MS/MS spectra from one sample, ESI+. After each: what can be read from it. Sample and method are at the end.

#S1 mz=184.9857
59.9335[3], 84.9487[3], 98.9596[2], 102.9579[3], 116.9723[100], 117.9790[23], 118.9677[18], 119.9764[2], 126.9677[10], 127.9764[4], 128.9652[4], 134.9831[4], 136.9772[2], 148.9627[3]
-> Reads as inorganic or metal-containing ion. RT 669 s.

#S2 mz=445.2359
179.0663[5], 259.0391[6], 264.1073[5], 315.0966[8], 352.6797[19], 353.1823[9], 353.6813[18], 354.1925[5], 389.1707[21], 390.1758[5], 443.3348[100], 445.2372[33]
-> Ion formula probably C20H39NaO7P+. This scan alone may not settle the call. Much of the strong signal is not assigned to this ion. RT 681 s.

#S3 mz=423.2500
134.9857[7], 152.9952[44] (C3H6O5P+), 162.9800[25] (C4H4O5P+), 180.9895[100] (C4H6O6P+), 198.9992[21] (C4H8O7P+), 421.2362[4]
-> Tentatively dibutyl 2-dibutoxyphosphorylbutanedioate, CCCCOC(=O)CC(C(=O)OCCCC)P(=O)(OCCCC)OCCCC (C20H39O7P, [M+H]+). This scan alone may not settle the call. RT 726 s.
Possible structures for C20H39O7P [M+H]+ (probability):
- dibutyl 2-dibutoxyphosphorylbutanedioate, CCCCOC(=O)CC(C(=O)OCCCC)P(=O)(OCCCC)OCCCC (0.58)
- not listed (0.42)

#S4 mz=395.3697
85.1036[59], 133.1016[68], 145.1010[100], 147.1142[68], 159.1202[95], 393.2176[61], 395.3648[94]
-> Ion formula probably C29H47+. This scan alone may not settle the call. RT 662 s.

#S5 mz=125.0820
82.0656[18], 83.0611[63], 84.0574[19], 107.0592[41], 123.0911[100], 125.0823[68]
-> Ion formula probably C5H9N4+. RT 730 s.

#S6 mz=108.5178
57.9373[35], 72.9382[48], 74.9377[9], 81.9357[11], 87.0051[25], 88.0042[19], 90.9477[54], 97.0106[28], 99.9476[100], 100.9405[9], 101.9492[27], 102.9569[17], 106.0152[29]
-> Reads as inorganic or metal-containing ion. RT 735 s.

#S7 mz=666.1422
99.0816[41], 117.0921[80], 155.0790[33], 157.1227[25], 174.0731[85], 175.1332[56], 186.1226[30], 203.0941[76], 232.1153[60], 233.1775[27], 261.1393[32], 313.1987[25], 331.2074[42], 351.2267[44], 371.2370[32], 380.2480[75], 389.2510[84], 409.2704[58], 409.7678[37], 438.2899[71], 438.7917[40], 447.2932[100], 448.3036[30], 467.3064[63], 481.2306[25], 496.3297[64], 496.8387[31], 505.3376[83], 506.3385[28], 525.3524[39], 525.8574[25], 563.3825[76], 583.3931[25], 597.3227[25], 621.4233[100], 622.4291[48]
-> Small ions: 117.0921 C6H13O2+, 99.0816 C6H11O+. No formula scored well. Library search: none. RT 674 s.

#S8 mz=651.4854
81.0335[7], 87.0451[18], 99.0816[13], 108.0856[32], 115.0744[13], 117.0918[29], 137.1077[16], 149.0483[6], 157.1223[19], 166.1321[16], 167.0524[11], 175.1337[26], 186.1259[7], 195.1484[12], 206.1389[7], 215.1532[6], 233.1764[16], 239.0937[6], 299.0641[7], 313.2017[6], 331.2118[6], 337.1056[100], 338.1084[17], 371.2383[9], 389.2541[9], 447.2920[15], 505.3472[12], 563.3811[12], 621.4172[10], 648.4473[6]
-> Small ions: 137.1077 C8H13N2+, 99.0816 C6H11O+, 87.0451 C4H7O2+. No formula scored well. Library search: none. RT 675 s.

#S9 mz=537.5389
281.2952[15] (C18H37N2+), 282.2036[2], 282.2797[100] (C18H36NO+), 283.2823[23], 284.2892[3], 299.3073[28] (C18H39N2O+), 300.3092[5], 318.7926[3], 319.7981[2], 336.8020[5], 354.8121[3], 363.7916[3], 381.8027[8], 408.7851[2], 426.8014[7], 471.8026[3], 489.8072[5]
-> Tentatively N-[2-(hexadecanoylamino)ethyl]hexadecanamide, CCCCCCCCCCCCCCCC(=O)NCCNC(=O)CCCCCCCCCCCCCCC or a related isomer (C34H68N2O2, [M+H]+). RT 680 s.
Possible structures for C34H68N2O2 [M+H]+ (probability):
- N-[2-(hexadecanoylamino)ethyl]hexadecanamide, CCCCCCCCCCCCCCCC(=O)NCCNC(=O)CCCCCCCCCCCCCCC (0.66)
- not listed (0.34)

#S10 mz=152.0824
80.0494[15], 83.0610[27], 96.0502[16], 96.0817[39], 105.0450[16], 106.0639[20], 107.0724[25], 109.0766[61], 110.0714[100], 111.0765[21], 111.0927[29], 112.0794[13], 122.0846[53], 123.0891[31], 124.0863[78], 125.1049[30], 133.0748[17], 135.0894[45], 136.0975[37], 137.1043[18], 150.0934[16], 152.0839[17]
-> Likely formula C7H9N3O ([M+H]+, ion C7H10N3O+). RT 729 s.

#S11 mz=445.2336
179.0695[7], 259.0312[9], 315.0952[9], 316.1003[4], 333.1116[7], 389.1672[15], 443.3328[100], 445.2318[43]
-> Ion formula probably C20H39NaO7P+. This scan alone may not settle the call. Much of the strong signal is not assigned to this ion. RT 719 s.

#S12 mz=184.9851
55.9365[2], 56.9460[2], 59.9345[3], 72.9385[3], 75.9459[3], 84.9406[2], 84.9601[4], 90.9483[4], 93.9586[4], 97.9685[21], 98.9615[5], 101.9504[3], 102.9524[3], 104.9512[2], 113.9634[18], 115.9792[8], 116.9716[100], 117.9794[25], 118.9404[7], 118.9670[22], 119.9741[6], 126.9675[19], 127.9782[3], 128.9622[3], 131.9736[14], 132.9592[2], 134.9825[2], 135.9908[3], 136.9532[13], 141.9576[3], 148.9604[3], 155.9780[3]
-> Reads as inorganic or metal-containing ion. RT 735 s.

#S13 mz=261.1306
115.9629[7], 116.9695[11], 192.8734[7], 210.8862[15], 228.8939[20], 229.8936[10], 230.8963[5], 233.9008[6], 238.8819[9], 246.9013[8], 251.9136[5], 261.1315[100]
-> Reads as inorganic or metal-containing ion. RT 723 s.

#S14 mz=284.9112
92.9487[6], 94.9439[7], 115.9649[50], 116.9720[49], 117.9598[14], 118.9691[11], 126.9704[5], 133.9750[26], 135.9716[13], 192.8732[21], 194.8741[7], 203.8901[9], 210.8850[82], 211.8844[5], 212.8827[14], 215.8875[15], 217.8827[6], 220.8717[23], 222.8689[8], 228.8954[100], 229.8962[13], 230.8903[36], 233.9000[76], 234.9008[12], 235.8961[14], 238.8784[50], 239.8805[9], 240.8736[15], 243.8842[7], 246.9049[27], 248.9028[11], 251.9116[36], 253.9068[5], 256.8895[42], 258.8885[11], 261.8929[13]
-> Reads as inorganic or metal-containing ion. RT 678 s.

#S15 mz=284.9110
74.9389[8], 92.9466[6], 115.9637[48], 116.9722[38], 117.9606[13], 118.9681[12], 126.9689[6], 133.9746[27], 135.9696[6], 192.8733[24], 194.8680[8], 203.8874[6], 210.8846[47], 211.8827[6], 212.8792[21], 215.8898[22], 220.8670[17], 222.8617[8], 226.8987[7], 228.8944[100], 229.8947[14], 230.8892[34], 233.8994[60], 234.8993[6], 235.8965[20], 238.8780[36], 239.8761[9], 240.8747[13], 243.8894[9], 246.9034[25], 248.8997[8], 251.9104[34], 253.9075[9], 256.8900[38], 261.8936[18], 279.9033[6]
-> Reads as inorganic or metal-containing ion. RT 711 s.

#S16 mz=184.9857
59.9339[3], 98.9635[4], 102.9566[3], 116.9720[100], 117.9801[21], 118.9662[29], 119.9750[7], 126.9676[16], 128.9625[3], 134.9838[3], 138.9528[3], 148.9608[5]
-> Reads as inorganic or metal-containing ion. RT 704 s.

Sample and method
Species: Homo sapiens
Acquired on: maXis
Preparation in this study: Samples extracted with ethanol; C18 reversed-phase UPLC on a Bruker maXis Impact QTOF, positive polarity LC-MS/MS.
Method: C18 RP-UPLC maXis Impact positive mode
Clinical group: healthy late preterm infant
Material: feces
